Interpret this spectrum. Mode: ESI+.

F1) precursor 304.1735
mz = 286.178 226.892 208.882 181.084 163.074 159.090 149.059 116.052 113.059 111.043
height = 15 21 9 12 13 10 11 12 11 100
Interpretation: Ion formula probably C14H26NO6+. This spectrum alone may not be enough to confirm it. (p = 0.67). Observed at 175 s.
Peak formulas, by exact mass: 111.043 C6H7O2+ (C8H19NO4 lost); 113.059 C6H9O2+ (C8H17NO4 lost); 149.059 C9H9O2+ (C5H17NO4 lost); 163.074 C10H11O2+ (C4H15NO4 lost)

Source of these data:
Source given for the study: environmental samples
MS platform: Q Exactive
Study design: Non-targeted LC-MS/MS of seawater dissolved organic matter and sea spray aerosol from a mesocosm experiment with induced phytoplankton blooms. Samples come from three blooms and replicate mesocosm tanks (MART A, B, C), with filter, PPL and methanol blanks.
Sample: material: sea spray aerosol; setting: BEAST 2018 mesocosm experiment; bloom: 1
Data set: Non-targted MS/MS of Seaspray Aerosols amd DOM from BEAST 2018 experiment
